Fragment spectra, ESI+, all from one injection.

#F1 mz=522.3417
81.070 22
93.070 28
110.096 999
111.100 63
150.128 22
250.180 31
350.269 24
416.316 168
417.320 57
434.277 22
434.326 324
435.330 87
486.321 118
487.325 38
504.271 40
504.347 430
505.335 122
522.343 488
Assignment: Likely formula C29H47NO7 ([M+H]+, ion C29H48NO7+). A better scan would help confirm this. It comes off at 9.6 min.
Fragment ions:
  522.343: C29H48NO7+ (precursor)
  486.321: C29H44NO5+
  434.326: C26H44NO4+
  416.316: C26H42NO3+
  110.096: C7H12N+

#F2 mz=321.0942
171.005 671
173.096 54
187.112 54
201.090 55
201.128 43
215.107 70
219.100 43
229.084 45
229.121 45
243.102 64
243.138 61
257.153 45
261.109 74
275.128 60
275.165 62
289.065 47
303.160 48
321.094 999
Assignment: Ion formula probably C14H18NaO7+. Another ion of the same compound would help confirm this. It comes off at 9.8 min.
Fragment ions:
  321.094: C14H18NaO7+ (precursor)
  229.084: C12H14NaO3+
  201.090: C13H13O2+
  173.096: C12H13O+

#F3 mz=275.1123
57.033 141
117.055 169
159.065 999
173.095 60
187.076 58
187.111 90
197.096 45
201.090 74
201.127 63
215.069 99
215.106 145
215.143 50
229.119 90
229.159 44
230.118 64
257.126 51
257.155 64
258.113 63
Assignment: Ion formula probably C12H19O7+. It comes off at 9.8 min.
Chance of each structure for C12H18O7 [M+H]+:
  0.09 2,3-diacetyloxypropyl 4-oxopentanoate, CC(=O)CCC(=O)OCC(COC(C)=O)OC(C)=O
  0.08 CC(=O)CCC(=O)OC(COC(C)=O)COC(C)=O (in silico)
  0.83 something else
Fragment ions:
  159.065: C7H11O4+
  117.055: C5H9O3+
  57.033: C3H5O+

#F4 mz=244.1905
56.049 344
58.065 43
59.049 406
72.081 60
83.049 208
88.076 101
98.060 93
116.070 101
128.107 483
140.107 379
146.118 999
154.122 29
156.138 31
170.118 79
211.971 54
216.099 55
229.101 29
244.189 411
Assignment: Tentatively CC(C)(O)CON1C(C)(C)CC(=O)CC1(C)C (C13H25NO3, [M+H]+). It comes off at 9.9 min.
Chance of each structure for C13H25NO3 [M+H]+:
  0.63 CC(C)(O)CON1C(C)(C)CC(=O)CC1(C)C
  0.07 CC(C)(O)CON1CCC(=O)C(C)(C)C1(C)C
  0.30 something else
Fragment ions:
  244.189: C13H26NO3+ (precursor)
  170.118: C9H16NO2+
  146.118: C7H16NO2+
  140.107: C8H14NO+
  128.107: C7H14NO+
  116.070: C5H10NO2+
  98.060: C5H8NO+
  88.076: C4H10NO+
  83.049: C5H7O+
  72.081: C4H10N+
  59.049: C3H7O+
  58.065: C3H8N+
  56.049: C3H6N+

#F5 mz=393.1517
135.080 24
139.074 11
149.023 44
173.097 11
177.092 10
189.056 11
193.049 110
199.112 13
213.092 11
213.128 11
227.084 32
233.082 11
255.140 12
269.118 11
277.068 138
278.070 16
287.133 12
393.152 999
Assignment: Likely formula C18H26O8 ([M+Na]+, ion C18H26NaO8+). A better scan would help confirm this. It comes off at 10.1 min.
Fragment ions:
  393.152: C18H26NaO8+ (precursor)
  277.068: C12H14NaO6+
  213.128: C15H17O+
  199.112: C14H15O+
  193.049: C10H9O4+
  177.092: C11H13O2+
  173.097: C12H13O+
  149.023: C8H5O3+
  135.080: C9H11O+

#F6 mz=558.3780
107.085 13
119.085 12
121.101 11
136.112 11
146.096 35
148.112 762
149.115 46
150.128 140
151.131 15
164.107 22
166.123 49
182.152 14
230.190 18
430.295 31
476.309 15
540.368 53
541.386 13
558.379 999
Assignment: Small ions: 166.123 C10H16NO+, 150.128 C10H16N+, 148.112 C10H14N+. No confident formula. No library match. It comes off at 10.3 min.

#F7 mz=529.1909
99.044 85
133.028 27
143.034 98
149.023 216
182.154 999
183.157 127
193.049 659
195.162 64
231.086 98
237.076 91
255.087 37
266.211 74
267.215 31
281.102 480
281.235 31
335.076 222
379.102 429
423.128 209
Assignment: Likely formula C24H32O13 ([M+H]+, ion C24H33O13+). It comes off at 10.6 min.
Fragment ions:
  423.128: C20H23O10+
  379.102: C18H19O9+
  335.076: C16H15O8+
  281.102: C14H17O6+
  237.076: C12H13O5+
  231.086: C10H15O6+
  193.049: C10H9O4+
  149.023: C8H5O3+
  143.034: C6H7O4+
  99.044: C5H7O2+

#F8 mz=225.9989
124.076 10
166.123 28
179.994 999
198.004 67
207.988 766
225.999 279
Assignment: [M+H]+ of C9H7NO2S2, probably 2-(1,3-benzothiazol-2-ylsulfanyl)acetic acid, O=C(O)CSc1nc2ccccc2s1. Class: Benzothiazoles. It comes off at 10.6 min.
Chance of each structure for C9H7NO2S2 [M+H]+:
  0.79 2-(1,3-benzothiazol-2-ylsulfanyl)acetic acid, O=C(O)CSc1nc2ccccc2s1
  0.21 something else
Fragment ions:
  225.999: C9H8NO2S2+ (precursor)
  207.988: C9H6NOS2+
  198.004: C8H8NOS2+
  179.994: C8H6NS2+

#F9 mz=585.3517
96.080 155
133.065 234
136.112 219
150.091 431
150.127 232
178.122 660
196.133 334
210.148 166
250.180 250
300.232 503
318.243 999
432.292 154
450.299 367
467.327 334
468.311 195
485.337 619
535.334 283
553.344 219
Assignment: Likely formula C33H48N2O7 ([M+H]+, ion C33H49N2O7+). A better scan would help confirm this. It comes off at 10.7 min.
Fragment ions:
  485.337: C29H45N2O4+
  468.311: C29H42NO4+
  467.327: C29H43N2O3+
  450.299: C29H40NO3+
  318.243: C20H32NO2+
  300.232: C20H30NO+
  250.180: C15H24NO2+
  210.148: C12H20NO2+
  196.133: C11H18NO2+
  178.122: C11H16NO+
  150.127: C10H16N+
  150.091: C9H12NO+
  136.112: C9H14N+
  133.065: C9H9O+
  96.080: C6H10N+

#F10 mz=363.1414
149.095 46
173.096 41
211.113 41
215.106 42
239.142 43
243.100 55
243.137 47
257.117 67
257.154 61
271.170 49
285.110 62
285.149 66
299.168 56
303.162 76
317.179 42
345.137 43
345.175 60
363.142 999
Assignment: Ion formula probably C17H24NaO7+. A better scan would help confirm this. It comes off at 10.8 min.

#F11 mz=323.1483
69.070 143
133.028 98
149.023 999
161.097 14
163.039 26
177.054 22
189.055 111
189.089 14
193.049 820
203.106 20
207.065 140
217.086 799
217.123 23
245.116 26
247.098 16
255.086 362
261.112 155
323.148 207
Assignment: Likely formula C17H22O6 ([M+H]+, ion C17H23O6+). Class: Benzene and substituted derivatives. It comes off at 10.9 min.
Fragment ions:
  323.148: C17H23O6+ (precursor)
  261.112: C15H17O4+
  255.086: C12H15O6+
  217.086: C13H13O3+
  207.065: C11H11O4+
  193.049: C10H9O4+
  189.055: C11H9O3+
  149.023: C8H5O3+
  133.028: C8H5O2+
  69.070: C5H9+

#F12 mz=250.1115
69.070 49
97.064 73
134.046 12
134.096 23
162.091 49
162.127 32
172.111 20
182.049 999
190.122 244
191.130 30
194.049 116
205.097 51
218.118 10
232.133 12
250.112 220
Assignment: [M+H]+ of C11H15N5S, probably N-(3-methylbut-2-enyl)-2-methylsulfanyl-7H-purin-6-amine, CSc1nc(NCC=C(C)C)c2[nH]cnc2n1. Class: Imidazopyrimidines. It comes off at 10.9 min.
Chance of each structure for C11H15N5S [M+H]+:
  0.75 N-(3-methylbut-2-enyl)-2-methylsulfanyl-7H-purin-6-amine, CSc1nc(NCC=C(C)C)c2[nH]cnc2n1
  0.25 something else
Fragment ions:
  250.112: C11H16N5S+ (precursor)
  194.049: C7H8N5S+ from *CNc1nc(SC)nc2nc[nH]c12
  182.049: C6H8N5S+ from *Nc1nc(SC)nc2nc[nH]c12
  69.070: C5H9+ from *CC=C(C)C

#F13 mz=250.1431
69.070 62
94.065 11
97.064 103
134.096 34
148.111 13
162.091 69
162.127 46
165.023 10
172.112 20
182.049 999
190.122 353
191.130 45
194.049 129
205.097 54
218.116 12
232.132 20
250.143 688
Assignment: The ion is C14H20NO3+. It comes off at 11.0 min.

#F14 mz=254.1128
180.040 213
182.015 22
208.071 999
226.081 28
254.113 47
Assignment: Likely formula C11H15N3O4 ([M+H]+, ion C11H16N3O4+). It comes off at 11.0 min.
Chance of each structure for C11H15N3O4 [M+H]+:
  0.06 diethyl 2-[(1H-pyrazol-5-ylamino)methylidene]propanedioate, CCOC(=O)C(=CNc1ccn[nH]1)C(=O)OCC
  0.05 diethyl 2,6-diaminopyridine-3,5-dicarboxylate, CCOC(=O)c1cc(C(=O)OCC)c(N)nc1N
  0.89 something else
Fragment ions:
  254.113: C11H16N3O4+ (precursor)
  208.071: C9H10N3O3+
  180.040: C7H6N3O3+

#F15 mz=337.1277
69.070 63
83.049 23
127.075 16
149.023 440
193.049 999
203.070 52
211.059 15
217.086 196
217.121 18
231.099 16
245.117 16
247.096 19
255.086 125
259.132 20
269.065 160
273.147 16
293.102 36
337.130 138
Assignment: Ion formula probably C17H21O7+. It comes off at 11.0 min.
Fragment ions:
  337.130: C17H21O7+ (precursor)
  269.065: C12H13O7+
  255.086: C12H15O6+
  217.086: C13H13O3+
  203.070: C12H11O3+
  193.049: C10H9O4+
  149.023: C8H5O3+
  69.070: C5H9+

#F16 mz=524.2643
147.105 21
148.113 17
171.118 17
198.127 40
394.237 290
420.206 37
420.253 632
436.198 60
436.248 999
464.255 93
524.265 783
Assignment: Ion formula probably C30H38NO7+. It comes off at 11.2 min.
Fragment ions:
  524.265: C30H38NO7+ (precursor)
  436.248: C27H34NO4+
  420.253: C27H34NO3+
  394.237: C25H32NO3+

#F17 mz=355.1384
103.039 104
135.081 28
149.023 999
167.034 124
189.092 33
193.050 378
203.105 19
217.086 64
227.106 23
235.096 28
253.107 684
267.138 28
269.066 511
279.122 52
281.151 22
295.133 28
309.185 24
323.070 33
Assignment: Likely formula C17H22O8 ([M+H]+, ion C17H23O8+). Class: Benzene and substituted derivatives. It comes off at 11.2 min.
Fragment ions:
  279.122: C15H19O5+
  269.066: C12H13O7+
  253.107: C13H17O5+
  217.086: C13H13O3+
  193.050: C10H9O4+
  167.034: C8H7O4+
  149.023: C8H5O3+
  103.039: C4H7O3+

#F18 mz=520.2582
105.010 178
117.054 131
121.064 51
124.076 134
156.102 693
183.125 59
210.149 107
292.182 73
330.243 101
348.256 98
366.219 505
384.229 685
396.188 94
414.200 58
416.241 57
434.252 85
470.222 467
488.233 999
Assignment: Ion formula probably C26H44Cl2NO5+. It comes off at 11.3 min.
Fragment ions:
  488.233: C25H40Cl2NO4+
  470.222: C25H38Cl2NO3+
  384.229: C21H35ClNO3+
  366.219: C21H33ClNO2+
  292.182: C18H27ClN+
  210.149: C12H20NO2+
  156.102: C8H14NO2+
  124.076: C7H10NO+
  121.064: C8H9O+
  117.054: C5H9O3+
  105.010: C4H6ClO+

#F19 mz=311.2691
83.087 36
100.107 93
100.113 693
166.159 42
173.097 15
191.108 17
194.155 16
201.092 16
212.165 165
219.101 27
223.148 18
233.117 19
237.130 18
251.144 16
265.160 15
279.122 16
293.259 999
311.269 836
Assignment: Tentatively 1,8-diazacycloicosane-9,20-dione, O=C1CCCCCCCCCCC(=O)NCCCCCCN1 (C18H34N2O2, [M+H]+). A better scan would help confirm this. It comes off at 11.3 min.
Chance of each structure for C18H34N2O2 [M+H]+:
  0.51 1,8-diazacycloicosane-9,20-dione, O=C1CCCCCCCCCCC(=O)NCCCCCCN1
  0.49 something else
Fragment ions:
  311.269: C18H35N2O2+ (precursor)
  293.259: C18H33N2O+
  212.165: C12H22NO2+
  166.159: C11H20N+

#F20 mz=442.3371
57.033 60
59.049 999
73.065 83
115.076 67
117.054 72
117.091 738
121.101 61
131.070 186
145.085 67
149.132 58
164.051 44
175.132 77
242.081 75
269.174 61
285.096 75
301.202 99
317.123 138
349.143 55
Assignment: [M+NH4]+ of C21H44O8, probably PPG (7), CC(O)COC(C)COC(C)COC(C)COC(C)COC(C)COC(C)CO. Class: Organooxygen compounds. It comes off at 11.3 min.
Chance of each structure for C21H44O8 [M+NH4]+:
  0.83 PPG (7), CC(O)COC(C)COC(C)COC(C)COC(C)COC(C)COC(C)CO
  0.17 something else
Fragment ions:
  175.132: C9H19O3+
  149.132: C11H17+
  145.085: C7H13O3+
  131.070: C6H11O3+
  121.101: C9H13+
  117.091: C6H13O2+
  117.054: C5H9O3+
  115.076: C6H11O2+
  73.065: C4H9O+
  59.049: C3H7O+
  57.033: C3H5O+

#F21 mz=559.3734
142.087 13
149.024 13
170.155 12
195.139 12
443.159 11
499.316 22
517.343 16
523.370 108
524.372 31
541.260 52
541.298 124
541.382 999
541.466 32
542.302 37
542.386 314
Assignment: Ion formula probably C32H51N2O6+. A better scan would help confirm this. It comes off at 11.4 min.

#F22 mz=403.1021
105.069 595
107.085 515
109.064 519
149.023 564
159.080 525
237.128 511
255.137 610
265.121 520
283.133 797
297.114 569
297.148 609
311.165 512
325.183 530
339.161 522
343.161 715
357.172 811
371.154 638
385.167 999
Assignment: Ion formula probably C20H19O9+. A better scan would help confirm this. It comes off at 11.5 min.

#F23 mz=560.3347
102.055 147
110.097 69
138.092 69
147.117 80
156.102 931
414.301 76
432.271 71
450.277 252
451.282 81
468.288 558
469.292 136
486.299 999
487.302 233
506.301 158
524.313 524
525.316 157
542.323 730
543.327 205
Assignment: Neutral losses: H2O to 542.323, 2 H2O to 524.313. Small ions: 156.102 C8H14NO2+, 147.117 C11H15+, 138.092 C8H12NO+, 110.097 C7H12N+, 102.055 C4H8NO2+. No confident formula. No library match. It comes off at 11.6 min.

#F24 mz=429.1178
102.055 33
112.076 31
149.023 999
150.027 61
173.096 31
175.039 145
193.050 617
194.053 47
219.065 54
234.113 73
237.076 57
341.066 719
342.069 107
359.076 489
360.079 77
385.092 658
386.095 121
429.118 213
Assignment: Likely formula C22H20O9 ([M+H]+, ion C22H21O9+). Class: Carboxylic acids and derivatives. It comes off at 11.6 min.
Chance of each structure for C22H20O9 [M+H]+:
  0.27 O=C1OCCOCCOC(=O)c2cccc(c2)C(=O)OCCOC(=O)c2cccc1c2
  0.27 O=C1OCCOCCOC(=O)c2ccc(cc2)C(=O)OCCOC(=O)c2ccc1cc2
  0.46 something else
Fragment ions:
  429.118: C22H21O9+ (precursor)
  385.092: C20H17O8+
  359.076: C18H15O8+
  341.066: C18H13O7+
  237.076: C12H13O5+
  219.065: C12H11O4+
  193.050: C10H9O4+
  175.039: C10H7O3+
  149.023: C8H5O3+

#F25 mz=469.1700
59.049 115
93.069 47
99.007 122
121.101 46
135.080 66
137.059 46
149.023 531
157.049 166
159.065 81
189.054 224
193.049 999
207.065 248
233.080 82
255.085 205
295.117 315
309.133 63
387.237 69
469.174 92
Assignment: Likely formula C22H28O11 ([M+H]+, ion C22H29O11+). It comes off at 11.8 min.
Fragment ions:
  469.174: C22H29O11+ (precursor)
  309.133: C16H21O6+
  295.117: C15H19O6+
  255.085: C12H15O6+
  207.065: C11H11O4+
  193.049: C10H9O4+
  189.054: C11H9O3+
  159.065: C7H11O4+
  157.049: C7H9O4+
  149.023: C8H5O3+
  137.059: C8H9O2+
  135.080: C9H11O+
  121.101: C9H13+
  99.007: C4H3O3+
  93.069: C7H9+
  59.049: C3H7O+

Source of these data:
Source given for the study: environmental samples
MS platform: Q Exactive
Study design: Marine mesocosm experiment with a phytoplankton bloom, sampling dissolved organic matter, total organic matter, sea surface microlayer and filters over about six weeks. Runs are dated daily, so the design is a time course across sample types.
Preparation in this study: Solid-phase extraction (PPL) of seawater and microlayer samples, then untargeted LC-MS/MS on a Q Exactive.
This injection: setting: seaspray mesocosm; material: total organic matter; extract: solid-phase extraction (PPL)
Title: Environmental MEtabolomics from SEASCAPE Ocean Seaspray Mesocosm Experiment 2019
